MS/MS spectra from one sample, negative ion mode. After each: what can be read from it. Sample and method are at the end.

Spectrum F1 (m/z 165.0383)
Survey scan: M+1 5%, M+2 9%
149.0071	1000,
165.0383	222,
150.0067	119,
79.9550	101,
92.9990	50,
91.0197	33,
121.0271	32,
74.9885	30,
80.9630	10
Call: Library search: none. Tentative formulas, best first: C9H9OS- (score 0.25, explains 47%). tR 1.7 min. Collision energy 35.

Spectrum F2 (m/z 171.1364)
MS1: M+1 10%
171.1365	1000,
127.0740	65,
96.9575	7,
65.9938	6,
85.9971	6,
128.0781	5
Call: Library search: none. No confident formula. tR 0.7 min. Collision energy 35.

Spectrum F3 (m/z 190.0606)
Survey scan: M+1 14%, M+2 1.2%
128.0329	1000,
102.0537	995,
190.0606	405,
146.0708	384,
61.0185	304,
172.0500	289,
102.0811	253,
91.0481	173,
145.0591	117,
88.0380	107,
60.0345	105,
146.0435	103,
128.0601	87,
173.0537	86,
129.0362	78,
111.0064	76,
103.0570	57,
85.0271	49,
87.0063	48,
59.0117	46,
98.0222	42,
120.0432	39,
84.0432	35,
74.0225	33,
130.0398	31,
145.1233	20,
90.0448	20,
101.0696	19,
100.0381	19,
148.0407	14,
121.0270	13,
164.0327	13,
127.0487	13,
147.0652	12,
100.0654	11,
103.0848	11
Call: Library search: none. No confident formula. Precursor loses H2O to 172.0500, CO2 to 146.0708, C5H7NO3 to 61.0185. tR 2.2 min. Collision energy 35.

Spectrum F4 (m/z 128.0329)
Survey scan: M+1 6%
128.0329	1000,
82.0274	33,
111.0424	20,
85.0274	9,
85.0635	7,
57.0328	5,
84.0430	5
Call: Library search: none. No confident formula. Precursor loses HNCO to 85.0274, CO2 to 84.0430, CH2O2 to 82.0274. tR 2.2 min. Collision energy 35.

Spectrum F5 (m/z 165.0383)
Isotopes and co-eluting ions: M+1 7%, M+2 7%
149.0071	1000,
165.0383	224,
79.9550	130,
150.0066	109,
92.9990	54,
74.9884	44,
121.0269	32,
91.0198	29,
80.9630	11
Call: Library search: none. Tentative formulas, best first: C9H9OS- (score 0.30, explains 45%). tR 1.4 min. Collision energy 35.

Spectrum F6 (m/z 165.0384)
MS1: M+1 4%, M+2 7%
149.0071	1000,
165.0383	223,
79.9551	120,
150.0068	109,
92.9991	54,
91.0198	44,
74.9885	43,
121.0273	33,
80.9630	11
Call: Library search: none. Tentative formulas, best first: C9H9OS- (score 0.30, explains 46%). tR 1.0 min. Collision energy 35.

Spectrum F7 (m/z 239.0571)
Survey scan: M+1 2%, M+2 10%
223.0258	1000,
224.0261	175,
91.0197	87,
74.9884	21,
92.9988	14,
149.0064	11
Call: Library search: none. Tentative formulas, best first: C9H11ClF3N2- (score 0.80, explains 69%); C12H7N4O2- (score 0.19, explains 68%). The first would be C9H12ClF3N2 as [M-H]-. tR 2.2 min. Collision energy 35.

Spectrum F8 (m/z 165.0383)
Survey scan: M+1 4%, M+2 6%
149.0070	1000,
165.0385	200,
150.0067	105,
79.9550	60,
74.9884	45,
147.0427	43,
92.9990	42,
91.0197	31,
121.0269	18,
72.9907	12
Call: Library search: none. Tentative formulas, best first: C9H9OS- (score 0.30, explains 45%). tR 2.2 min. Collision energy 35.

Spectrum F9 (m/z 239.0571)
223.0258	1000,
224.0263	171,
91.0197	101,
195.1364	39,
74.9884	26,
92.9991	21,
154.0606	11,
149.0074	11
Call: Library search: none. Tentative formulas, best first: C9H11ClF3N2- (score 0.73, explains 65%); C12H7N4O2- (score 0.26, explains 60%). The first would be C9H12ClF3N2 as [M-H]-. tR 1.9 min. Collision energy 35.

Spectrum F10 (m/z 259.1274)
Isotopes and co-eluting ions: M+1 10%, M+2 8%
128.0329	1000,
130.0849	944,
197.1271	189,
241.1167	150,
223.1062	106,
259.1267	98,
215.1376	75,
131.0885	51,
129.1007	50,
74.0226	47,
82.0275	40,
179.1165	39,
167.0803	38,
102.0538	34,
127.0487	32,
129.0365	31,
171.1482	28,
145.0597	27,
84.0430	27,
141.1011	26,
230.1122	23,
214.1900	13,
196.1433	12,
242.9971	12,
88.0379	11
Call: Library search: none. No confident formula. Precursor loses H2O to 241.1167, 2 H2O to 223.1062, C5H7NO3 to 130.0849. tR 2.2 min. Collision energy 35.

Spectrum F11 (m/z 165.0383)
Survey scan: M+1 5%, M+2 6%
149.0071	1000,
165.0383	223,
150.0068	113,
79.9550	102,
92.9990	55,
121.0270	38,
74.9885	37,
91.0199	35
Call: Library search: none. Tentative formulas, best first: C9H9OS- (score 0.49, explains 48%). tR 0.8 min. Collision energy 35.

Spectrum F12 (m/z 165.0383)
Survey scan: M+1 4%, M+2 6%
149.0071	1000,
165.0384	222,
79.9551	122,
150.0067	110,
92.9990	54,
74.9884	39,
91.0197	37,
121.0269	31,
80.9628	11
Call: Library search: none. Tentative formulas, best first: C9H9OS- (score 0.28, explains 46%). tR 1.6 min. Collision energy 35.

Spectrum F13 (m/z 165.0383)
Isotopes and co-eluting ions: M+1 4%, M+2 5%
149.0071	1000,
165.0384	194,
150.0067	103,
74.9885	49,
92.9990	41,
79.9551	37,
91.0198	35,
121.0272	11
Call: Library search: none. Tentative formulas, best first: C9H9OS- (score 0.71, explains 53%). The first would be C9H10OS as [M-H]-. tR 1.9 min. Collision energy 35.

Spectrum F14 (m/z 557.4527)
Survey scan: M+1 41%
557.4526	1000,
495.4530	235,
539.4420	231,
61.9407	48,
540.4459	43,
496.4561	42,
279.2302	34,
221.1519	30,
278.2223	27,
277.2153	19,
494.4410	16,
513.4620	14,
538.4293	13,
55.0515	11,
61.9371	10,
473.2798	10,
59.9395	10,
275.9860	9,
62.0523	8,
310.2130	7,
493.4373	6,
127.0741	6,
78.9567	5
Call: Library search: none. Tentative formulas, best first: C31H61N2O6- (score 0.92, explains 49%). If C31H61N2O6-: fragments: 539.4420 C31H59N2O5-, 495.4530 C30H59N2O3-, 279.2302 C13H31N2O4-, 221.1519 C9H21N2O4-. tR 1.6 min. Collision energy 35.

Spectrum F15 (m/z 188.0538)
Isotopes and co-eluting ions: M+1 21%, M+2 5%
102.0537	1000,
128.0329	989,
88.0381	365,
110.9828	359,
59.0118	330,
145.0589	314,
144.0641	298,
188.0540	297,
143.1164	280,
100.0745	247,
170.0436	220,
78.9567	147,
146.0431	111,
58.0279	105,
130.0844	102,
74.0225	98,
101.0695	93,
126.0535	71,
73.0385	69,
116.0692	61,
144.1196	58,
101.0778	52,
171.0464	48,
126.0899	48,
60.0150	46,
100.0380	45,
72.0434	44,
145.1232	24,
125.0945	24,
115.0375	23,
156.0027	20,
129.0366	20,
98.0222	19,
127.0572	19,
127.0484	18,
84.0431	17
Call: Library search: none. No confident formula. Precursor loses CO2 to 144.0641, C2H4O2 to 128.0329, C3H2O3 to 102.0537, C5H7NO3 to 59.0118. tR 2.2 min. Collision energy 35.

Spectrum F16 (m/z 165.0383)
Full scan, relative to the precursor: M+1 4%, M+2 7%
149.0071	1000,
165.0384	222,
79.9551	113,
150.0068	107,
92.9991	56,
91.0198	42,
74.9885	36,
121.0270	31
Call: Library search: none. Tentative formulas, best first: C9H9OS- (score 0.42, explains 49%). tR 1.1 min. Collision energy 35.

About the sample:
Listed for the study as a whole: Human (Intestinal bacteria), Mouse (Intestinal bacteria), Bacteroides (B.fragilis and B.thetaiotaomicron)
Mass spectrometer: Thermo Q-Exactive HF
Material: microbial cells
Treatment: 13C-labelled inulin tracer
Method: HILIC-HRMS
Time: 24 h
Dataset: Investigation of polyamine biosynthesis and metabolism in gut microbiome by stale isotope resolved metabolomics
